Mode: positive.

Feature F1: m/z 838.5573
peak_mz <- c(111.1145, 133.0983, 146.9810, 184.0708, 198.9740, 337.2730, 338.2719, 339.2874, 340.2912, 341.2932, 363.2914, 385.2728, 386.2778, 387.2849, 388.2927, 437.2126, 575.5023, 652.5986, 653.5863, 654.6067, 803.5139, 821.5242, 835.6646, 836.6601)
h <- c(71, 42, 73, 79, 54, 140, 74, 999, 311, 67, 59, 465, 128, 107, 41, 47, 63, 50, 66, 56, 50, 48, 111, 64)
assignment <- c(NA, NA, NA, NA, NA, "C21H37O3+", NA, "C21H39O3+", NA, NA, NA, NA, NA, NA, NA, "C30H29O3+", "C37H67O4+", NA, "C44H77O3+", NA, NA, NA, NA, NA)
Best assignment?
Ion C46H81NO10P+, likely [M+NH4]+ of C46H77O10P; structure open. Retention 722 s.

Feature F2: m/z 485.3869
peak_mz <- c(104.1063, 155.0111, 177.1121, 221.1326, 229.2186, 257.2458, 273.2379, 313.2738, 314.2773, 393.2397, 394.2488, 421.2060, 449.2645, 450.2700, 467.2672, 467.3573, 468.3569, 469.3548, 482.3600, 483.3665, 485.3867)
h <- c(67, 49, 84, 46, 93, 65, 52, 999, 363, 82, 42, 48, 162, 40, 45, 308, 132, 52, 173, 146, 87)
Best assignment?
Ion formula probably C24H54NO8+. The selected precursor is its M+1 isotope peak. Retention 487 s.

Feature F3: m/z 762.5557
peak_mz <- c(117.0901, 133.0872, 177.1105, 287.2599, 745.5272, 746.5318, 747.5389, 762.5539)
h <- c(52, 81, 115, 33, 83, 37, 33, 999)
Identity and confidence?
Ion formula C37H80NO14+; adduct and structure open. Retention 505 s.

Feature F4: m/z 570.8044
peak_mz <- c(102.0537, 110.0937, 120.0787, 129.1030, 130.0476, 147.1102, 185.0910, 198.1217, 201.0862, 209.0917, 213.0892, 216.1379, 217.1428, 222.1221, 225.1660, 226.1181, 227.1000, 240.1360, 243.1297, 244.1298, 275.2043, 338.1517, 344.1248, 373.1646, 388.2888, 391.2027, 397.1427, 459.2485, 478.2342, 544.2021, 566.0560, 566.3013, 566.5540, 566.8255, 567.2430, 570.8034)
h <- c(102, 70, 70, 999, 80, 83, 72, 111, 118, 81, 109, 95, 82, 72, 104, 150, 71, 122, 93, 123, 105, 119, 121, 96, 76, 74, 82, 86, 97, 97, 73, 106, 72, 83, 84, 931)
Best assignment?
Fragments with one fitting formula: 129.1030 C6H13N2O+, 102.0537 C4H8NO2+. Retention 234 s.

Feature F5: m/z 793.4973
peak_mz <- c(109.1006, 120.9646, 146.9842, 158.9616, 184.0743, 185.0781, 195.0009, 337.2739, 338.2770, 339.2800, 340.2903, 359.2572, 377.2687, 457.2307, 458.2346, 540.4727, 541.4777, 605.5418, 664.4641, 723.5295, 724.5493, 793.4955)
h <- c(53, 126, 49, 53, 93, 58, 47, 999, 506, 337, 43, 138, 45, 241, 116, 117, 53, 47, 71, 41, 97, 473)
assignment <- c("C8H13+", NA, NA, NA, NA, "C7H14NaO4+", NA, NA, NA, NA, NA, NA, NA, "C21H39NaO7P+", NA, NA, NA, NA, NA, NA, NA, "precursor")
Best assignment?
Ion C42H75NaO10P+, likely [M+Na]+ of C42H75O10P; structure open. Retention 714 s.

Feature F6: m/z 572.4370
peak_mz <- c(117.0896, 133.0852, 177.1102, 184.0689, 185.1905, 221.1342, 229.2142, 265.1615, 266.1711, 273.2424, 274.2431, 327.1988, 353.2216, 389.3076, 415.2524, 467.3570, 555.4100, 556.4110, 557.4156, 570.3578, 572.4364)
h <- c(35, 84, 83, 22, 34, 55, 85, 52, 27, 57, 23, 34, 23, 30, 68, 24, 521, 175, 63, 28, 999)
assignment <- c(NA, "C6H13O3+", NA, NA, "C12H25O+", NA, NA, NA, NA, "C16H33O3+", NA, "C14H31O8+", NA, NA, "C18H39O10+", "C24H51O8+", "C28H59O10+", NA, NA, NA, "precursor")
Best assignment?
Ion formula probably C28H62NO10+. The call may need more than this one scan. Retention 482 s.
Ranked candidates for C28H58O10 [M+NH4]+: 29% CCCCCCCCCCOCCOCCOCCOCCOCCOCCOCCOCCOCCO; 71% none of these

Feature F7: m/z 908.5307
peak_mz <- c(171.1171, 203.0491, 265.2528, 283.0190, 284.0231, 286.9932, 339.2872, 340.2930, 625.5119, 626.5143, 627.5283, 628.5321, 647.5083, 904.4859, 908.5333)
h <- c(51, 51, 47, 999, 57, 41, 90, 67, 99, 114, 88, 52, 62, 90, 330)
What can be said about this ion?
Likely the lipid PI 38:5 (C47H81O13P, [M+Na]+). The selected precursor is its M+1 isotope peak. Retention 721 s.

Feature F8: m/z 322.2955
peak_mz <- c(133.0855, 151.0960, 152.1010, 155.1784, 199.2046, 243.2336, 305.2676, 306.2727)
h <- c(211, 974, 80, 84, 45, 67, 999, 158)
assignment <- c(NA, "C6H15O4+", NA, "C11H23+", NA, "C15H31O2+", "C17H37O4+", NA)
What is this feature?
Tentatively 2-[2-(2-undecoxyethoxy)ethoxy]ethanol, CCCCCCCCCCCOCCOCCOCCO or a related isomer (C17H36O4, [M+NH4]+). Retention 518 s.
Ranked candidates for C17H36O4 [M+NH4]+: 40% 2-[2-(2-undecoxyethoxy)ethoxy]ethanol, CCCCCCCCCCCOCCOCCOCCO; 8% 2-[2-[2-(9-methyldecoxy)ethoxy]ethoxy]ethanol, CC(C)CCCCCCCCOCCOCCOCCO; 4% 2-[2-[2-(8-methyldecoxy)ethoxy]ethoxy]ethanol, CCC(C)CCCCCCCOCCOCCOCCO; 48% none of these

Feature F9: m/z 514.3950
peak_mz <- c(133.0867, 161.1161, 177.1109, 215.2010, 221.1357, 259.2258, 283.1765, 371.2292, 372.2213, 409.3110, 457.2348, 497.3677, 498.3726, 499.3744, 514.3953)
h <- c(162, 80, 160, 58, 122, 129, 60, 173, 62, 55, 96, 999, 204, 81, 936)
assignment <- c("C6H13O3+", "C8H17O3+", "C8H17O4+", "C13H27O2+", NA, "C15H31O3+", "C12H27O7+", "C16H35O9+", "C15H34NO9+", NA, NA, "C25H53O9+", NA, NA, "precursor")
What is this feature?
Tentatively CCCCCCCCCOCCOCCOCCOCCOCCOCCOCCOCCO (C25H52O9, [M+NH4]+). Retention 455 s.
Ranked candidates for C25H52O9 [M+NH4]+: 50% CCCCCCCCCOCCOCCOCCOCCOCCOCCOCCOCCO; 50% none of these

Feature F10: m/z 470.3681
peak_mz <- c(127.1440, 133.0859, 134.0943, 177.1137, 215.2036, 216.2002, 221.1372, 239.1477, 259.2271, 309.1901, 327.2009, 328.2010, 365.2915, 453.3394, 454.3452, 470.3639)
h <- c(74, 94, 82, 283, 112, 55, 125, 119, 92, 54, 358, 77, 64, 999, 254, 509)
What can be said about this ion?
Precursor loses NH3 to 453.3394. Candidate ion formulas, none certain: C27H52NO3S+ 0.14. Retention 455 s.

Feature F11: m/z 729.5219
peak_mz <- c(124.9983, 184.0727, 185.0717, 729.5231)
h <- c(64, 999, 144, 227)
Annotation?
A weak lead: PC 32:3, C40H74NO8P, [M+H]+. The selected precursor is its M+1 isotope peak. Retention 722 s.

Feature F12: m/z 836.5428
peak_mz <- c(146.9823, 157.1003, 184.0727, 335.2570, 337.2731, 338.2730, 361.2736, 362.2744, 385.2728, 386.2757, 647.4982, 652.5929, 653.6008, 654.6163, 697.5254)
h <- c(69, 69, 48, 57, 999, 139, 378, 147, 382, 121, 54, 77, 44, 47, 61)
assignment <- c(NA, "C12H13+", NA, "C21H35O3+", "C21H37O3+", NA, "C23H37O3+", NA, NA, NA, NA, NA, NA, NA, NA)
Best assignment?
Ion formula probably C46H79NO10P+. Retention 704 s.

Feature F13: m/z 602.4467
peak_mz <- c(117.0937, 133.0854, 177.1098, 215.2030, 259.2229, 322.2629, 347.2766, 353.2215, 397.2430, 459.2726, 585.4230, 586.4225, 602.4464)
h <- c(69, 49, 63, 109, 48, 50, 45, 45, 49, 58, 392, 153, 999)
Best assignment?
Tentatively CCCCCCCCCOCCOCCOCCOCCOCCOCCOCCOCCOCCOCCO (C29H60O11, [M+NH4]+). Retention 454 s.

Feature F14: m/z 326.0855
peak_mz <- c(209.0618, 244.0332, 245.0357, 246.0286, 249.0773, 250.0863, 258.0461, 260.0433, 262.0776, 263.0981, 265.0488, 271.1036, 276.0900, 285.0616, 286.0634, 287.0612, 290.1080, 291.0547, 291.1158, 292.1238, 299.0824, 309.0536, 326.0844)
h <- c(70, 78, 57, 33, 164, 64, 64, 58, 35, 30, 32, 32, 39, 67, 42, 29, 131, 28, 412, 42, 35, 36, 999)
assignment <- c("C14H8FN+•", "C14H8ClFN+", NA, NA, NA, NA, "C15H10ClFN+", NA, NA, "C17H12FN2+", NA, NA, NA, NA, NA, NA, "C18H13FN3+", NA, "C18H14FN3+•", NA, NA, NA, "precursor")
What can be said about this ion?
Likely Midazolam, Cc1ncc2n1-c1ccc(Cl)cc1C(c1ccccc1F)=NC2 (C18H13ClFN3, [M+H]+). A better scan would help confirm this. Retention 304 s.
Ranked candidates for C18H13ClFN3 [M+H]+: 78% Midazolam, Cc1ncc2n1-c1ccc(Cl)cc1C(c1ccccc1F)=NC2; 22% none of these

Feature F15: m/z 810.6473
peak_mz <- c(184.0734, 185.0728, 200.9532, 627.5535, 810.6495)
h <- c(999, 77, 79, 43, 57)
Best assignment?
Ion C46H89N3O6P+, likely [M+NH4]+ of C46H85N2O6P; structure open. Retention 675 s.

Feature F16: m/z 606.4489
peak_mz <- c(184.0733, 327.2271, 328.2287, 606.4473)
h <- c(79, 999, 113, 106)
assignment <- c(NA, "C15H36O5P+", NA, "precursor")
Which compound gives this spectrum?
Ion formula probably C32H65NO7P+. Retention 643 s.

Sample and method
Species: Homo sapiens
Acquired on: maXis
Extract: ethyl acetate:methanol:water 2:2:1
Clinical group: cystic fibrosis
Material: lung tissue
Dataset: Cystic Fibrosis Human lung tissue
Accession: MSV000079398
